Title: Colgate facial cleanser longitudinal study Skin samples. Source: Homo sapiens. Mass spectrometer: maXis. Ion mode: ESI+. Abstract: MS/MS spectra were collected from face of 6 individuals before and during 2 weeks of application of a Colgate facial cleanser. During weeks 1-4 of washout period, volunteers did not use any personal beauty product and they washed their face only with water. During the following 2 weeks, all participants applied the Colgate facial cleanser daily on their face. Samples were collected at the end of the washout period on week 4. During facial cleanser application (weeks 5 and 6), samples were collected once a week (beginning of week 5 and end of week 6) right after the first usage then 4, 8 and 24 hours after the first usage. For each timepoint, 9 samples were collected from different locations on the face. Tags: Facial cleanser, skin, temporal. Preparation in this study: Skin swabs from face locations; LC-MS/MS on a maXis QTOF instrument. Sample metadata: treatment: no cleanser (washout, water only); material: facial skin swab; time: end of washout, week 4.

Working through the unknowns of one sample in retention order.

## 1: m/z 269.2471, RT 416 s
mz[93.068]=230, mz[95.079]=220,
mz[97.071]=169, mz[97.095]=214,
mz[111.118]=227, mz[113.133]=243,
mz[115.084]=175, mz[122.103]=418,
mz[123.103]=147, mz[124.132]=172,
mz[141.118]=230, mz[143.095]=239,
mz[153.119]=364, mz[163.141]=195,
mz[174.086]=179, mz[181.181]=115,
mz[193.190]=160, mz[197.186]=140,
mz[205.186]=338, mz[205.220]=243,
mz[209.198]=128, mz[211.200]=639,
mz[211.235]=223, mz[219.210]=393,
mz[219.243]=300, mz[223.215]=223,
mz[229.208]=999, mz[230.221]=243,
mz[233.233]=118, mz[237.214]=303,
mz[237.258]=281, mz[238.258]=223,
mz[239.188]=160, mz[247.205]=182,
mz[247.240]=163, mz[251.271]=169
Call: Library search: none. No confident formula. By mass alone: 113.133 C8H17+, 111.118 C8H15+.

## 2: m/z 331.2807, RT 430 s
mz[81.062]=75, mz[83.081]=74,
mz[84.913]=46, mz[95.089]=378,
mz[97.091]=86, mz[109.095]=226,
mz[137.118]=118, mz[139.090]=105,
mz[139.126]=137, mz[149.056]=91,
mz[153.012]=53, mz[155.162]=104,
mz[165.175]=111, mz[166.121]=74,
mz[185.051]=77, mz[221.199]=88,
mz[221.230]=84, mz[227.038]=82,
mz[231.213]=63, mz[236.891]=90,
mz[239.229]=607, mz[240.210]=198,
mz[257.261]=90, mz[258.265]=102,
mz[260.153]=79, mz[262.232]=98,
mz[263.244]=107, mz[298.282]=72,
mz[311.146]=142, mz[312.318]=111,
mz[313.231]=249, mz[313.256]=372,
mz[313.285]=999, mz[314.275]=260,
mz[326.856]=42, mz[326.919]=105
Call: The ion is C19H39O4+. This scan alone may not settle the call. Some main peaks are unassigned, so the spectrum may be mixed.

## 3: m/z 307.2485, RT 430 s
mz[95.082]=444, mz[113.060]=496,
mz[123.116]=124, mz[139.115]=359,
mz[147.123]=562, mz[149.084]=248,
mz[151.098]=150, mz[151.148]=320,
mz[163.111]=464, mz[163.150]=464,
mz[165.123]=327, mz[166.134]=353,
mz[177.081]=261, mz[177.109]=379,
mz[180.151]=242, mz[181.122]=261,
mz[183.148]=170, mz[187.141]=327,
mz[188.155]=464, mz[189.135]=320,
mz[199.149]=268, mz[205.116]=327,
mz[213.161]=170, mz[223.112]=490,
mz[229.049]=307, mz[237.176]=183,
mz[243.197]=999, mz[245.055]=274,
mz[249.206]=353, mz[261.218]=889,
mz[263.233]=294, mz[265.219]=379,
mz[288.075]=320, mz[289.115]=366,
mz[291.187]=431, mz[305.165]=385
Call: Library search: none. No confident formula. By mass alone: 147.123 C5H15N4O+.

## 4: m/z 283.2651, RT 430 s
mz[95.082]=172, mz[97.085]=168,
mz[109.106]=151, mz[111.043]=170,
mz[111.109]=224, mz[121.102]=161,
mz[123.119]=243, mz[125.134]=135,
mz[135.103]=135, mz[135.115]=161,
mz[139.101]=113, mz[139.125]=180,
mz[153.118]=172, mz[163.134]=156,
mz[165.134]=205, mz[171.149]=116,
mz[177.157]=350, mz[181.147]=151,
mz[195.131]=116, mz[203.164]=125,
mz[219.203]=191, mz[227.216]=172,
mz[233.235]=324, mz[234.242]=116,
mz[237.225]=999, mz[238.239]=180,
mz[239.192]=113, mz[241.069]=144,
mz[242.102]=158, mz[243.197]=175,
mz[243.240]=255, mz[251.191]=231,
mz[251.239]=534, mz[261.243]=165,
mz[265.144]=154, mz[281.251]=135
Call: The ion is C18H35O2+. This scan alone may not settle the call. Some main peaks are unassigned, so the spectrum may be mixed.

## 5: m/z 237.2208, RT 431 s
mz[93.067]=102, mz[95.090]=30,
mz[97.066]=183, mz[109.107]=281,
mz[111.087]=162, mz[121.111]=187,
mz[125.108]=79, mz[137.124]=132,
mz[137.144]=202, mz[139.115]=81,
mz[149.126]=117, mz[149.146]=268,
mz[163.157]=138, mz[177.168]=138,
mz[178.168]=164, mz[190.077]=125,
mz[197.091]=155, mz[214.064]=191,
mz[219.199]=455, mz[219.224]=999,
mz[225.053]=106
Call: The ion is C16H29O+. This scan alone may not settle the call.

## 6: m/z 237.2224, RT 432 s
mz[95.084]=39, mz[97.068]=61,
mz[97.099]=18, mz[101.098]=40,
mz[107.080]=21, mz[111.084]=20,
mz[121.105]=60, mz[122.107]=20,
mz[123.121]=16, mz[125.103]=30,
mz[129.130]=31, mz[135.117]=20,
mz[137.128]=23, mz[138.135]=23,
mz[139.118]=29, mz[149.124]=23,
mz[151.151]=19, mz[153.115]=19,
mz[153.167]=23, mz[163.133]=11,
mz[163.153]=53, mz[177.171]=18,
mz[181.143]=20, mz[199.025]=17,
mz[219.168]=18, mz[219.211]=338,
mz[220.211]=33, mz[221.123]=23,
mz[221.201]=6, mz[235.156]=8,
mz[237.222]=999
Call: C16H29O+; most likely C16H28O as [M+H]+. No structure assigned.
Peak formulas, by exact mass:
- 135.117 C10H15+
- 219.211 C16H27+ (H2O lost)
- 237.222 C16H29O+ (precursor)

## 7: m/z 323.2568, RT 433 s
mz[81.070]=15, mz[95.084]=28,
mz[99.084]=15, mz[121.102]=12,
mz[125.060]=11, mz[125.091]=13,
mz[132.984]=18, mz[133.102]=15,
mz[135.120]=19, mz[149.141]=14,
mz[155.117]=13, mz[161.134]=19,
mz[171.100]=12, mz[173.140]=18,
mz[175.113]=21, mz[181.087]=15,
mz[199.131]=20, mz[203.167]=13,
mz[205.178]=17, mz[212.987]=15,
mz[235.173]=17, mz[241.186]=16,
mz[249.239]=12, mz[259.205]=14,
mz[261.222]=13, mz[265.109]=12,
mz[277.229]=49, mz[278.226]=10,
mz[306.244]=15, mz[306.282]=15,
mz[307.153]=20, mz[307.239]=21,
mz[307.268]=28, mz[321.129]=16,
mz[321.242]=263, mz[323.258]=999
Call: C20H35O3+; most likely C20H34O3 as [M+H]+. No structure assigned.

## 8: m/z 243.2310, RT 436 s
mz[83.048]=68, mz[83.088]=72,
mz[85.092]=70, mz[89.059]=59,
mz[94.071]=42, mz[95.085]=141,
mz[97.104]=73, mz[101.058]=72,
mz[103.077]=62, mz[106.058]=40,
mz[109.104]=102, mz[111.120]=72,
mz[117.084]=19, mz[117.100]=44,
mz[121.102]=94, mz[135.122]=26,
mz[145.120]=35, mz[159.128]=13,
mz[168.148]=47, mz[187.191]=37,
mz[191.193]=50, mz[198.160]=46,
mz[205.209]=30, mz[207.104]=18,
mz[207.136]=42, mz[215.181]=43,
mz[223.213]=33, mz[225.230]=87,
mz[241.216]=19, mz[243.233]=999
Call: C15H31O2+; most likely C15H30O2 as [M+H]+. No structure assigned.

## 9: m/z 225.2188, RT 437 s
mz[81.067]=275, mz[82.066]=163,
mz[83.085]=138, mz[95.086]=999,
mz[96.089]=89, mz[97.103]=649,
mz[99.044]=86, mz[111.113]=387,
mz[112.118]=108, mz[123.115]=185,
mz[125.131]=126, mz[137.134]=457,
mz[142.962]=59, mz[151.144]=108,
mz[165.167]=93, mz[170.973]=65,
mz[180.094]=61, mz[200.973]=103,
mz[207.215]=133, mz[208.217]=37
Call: The ion is C15H29O+. This scan alone may not settle the call.

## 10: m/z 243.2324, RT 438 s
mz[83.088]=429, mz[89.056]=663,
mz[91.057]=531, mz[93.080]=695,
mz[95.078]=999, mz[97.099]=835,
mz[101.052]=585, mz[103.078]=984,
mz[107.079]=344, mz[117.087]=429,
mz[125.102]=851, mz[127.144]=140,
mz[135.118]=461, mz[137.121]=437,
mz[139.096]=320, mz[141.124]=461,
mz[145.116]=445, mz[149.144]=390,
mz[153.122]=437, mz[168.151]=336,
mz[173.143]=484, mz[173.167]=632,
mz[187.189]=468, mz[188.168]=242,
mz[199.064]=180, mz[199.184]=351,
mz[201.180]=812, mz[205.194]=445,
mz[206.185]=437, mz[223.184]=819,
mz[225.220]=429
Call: Tentative composition C15H31O2+.

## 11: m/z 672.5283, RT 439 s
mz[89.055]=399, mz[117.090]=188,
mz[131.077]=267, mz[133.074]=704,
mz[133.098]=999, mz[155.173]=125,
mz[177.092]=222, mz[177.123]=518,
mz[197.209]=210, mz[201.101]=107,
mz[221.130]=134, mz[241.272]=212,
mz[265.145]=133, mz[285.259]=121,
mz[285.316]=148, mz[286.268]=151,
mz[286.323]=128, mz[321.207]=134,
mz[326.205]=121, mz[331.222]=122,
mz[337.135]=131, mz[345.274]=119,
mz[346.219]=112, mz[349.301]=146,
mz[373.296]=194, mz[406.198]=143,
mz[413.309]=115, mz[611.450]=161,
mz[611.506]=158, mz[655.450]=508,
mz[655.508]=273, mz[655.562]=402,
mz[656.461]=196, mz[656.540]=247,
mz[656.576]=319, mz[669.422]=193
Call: Tentative composition C34H74NO11+. This scan alone may not settle the call.

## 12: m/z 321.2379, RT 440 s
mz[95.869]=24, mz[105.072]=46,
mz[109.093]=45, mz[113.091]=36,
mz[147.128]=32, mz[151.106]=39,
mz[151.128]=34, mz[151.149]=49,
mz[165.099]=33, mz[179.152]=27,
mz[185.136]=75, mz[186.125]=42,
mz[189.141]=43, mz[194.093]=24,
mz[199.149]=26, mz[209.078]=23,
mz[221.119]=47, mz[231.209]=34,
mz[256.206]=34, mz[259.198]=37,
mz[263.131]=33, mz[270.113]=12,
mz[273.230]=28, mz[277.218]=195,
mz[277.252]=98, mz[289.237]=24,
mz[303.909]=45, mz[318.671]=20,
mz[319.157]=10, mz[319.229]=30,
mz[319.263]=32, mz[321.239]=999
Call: Tentative composition C18H34NaO3+. This scan alone may not settle the call.

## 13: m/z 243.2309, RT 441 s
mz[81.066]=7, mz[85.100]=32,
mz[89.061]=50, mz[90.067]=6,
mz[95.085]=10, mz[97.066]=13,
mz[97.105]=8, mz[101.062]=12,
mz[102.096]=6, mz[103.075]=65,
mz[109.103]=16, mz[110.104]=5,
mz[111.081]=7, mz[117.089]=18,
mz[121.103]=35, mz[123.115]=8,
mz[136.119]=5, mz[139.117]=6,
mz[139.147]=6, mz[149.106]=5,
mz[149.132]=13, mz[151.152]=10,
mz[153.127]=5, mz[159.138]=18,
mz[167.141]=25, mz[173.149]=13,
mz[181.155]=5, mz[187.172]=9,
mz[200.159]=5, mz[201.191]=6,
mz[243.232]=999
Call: The ion is C15H31O2+. This scan alone may not settle the call.

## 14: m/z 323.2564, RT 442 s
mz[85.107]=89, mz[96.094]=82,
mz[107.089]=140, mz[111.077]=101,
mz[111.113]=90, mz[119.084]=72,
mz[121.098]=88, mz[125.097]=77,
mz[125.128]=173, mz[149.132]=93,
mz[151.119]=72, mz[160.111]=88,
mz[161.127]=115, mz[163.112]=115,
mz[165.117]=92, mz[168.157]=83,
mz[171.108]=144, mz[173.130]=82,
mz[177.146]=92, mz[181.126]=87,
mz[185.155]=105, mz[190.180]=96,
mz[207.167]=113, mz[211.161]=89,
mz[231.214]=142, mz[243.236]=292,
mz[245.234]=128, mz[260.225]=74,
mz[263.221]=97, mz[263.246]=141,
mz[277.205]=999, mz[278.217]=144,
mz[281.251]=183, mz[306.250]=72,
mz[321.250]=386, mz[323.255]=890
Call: The ion is C20H35O3+. This scan alone may not settle the call. Some main peaks are unassigned, so the spectrum may be mixed.

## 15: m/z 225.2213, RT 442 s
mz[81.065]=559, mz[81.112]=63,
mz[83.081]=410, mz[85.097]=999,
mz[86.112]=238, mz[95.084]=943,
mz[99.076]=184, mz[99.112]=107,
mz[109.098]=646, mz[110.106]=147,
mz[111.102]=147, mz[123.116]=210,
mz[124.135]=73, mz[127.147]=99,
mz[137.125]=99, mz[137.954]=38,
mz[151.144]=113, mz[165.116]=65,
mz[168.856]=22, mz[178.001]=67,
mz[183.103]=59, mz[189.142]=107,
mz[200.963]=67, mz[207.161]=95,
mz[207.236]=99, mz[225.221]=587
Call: Tentative composition C15H29O+. Some main peaks are unassigned, so the spectrum may be mixed.

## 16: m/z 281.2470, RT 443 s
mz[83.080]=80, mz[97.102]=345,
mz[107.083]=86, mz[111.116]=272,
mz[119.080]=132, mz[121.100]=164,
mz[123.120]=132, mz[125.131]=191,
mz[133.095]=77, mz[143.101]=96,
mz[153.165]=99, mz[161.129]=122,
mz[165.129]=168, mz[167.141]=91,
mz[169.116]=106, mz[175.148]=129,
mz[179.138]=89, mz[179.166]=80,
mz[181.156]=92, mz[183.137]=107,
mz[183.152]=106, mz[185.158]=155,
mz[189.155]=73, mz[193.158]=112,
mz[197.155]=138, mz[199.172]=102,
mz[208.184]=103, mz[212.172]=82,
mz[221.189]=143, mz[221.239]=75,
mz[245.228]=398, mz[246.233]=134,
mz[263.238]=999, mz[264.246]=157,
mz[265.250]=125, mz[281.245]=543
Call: C18H33O2+; most likely C18H32O2 as [M+H]+. No structure assigned.
Peak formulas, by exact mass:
- 111.116 C8H15+
- 165.129 C11H17O+
- 167.141 C11H19O+
- 183.137 C11H19O2+ (C7H14 lost)
- 193.158 C13H21O+ (C5H12O lost)
- 197.155 C12H21O2+ (C6H12 lost)
- 221.189 C15H25O+ (C3H8O lost)
- 245.228 C18H29+ (2 H2O lost)
- 263.238 C18H31O+ (H2O lost)
- 281.245 C18H33O2+ (precursor)
